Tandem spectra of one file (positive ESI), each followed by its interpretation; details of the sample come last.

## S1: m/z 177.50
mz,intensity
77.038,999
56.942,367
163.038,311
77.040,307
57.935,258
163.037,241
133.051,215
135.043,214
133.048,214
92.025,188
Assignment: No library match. Formula: undetermined. tR 18.4 min.

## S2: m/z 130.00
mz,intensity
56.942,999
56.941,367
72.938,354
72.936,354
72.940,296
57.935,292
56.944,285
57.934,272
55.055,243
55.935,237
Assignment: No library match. Formula: undetermined. tR 18.7 min.

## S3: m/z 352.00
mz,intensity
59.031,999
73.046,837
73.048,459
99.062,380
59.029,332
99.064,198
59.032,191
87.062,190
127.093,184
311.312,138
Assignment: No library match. Formula: undetermined. tR 18.9 min.

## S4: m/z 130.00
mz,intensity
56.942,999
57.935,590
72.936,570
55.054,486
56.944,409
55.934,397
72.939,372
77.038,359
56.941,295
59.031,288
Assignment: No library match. Formula: undetermined. tR 19.2 min.

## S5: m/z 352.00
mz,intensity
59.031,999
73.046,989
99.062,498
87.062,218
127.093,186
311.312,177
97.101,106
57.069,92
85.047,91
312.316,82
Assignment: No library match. Formula: undetermined. Low-mass fragments fit 97.101 C7H13+. tR 20.3 min.

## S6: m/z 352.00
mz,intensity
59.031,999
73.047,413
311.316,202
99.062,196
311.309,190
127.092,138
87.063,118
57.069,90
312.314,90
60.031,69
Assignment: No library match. Formula: undetermined. Low-mass fragments fit 57.069 C4H9+. tR 21.3 min.

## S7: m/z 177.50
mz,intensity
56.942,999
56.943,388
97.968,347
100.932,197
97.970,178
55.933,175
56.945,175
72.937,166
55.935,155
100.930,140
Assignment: Likely inorganic or metal-containing ion. A better scan would help confirm this. tR 23.3 min.

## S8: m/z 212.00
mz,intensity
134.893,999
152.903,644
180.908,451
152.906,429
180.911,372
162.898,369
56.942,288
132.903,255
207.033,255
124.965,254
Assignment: Likely inorganic or metal-containing ion. A better scan would help confirm this. tR 23.4 min.

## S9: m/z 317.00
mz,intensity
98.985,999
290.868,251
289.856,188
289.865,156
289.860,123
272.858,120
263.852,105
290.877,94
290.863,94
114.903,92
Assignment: Likely inorganic or metal-containing ion. tR 23.5 min.

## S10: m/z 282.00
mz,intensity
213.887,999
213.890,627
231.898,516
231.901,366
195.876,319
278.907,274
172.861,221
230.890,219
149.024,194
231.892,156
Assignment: Likely inorganic or metal-containing ion. A better scan would help confirm this. tR 23.5 min.

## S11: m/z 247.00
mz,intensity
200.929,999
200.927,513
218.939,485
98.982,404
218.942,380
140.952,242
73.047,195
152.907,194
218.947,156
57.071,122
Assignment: Likely inorganic or metal-containing ion. A better scan would help confirm this. tR 23.7 min.

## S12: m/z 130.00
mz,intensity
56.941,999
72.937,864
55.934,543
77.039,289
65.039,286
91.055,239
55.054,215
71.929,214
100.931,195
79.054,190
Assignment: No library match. Formula: undetermined. tR 25.0 min.

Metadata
Organism listed for the study: Water
Study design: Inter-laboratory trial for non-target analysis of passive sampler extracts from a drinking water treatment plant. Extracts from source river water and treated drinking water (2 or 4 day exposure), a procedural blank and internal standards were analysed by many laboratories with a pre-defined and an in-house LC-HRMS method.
Method: in-house method, reversed-phase LC-HRMS
Material: drinking water passive sampler extract
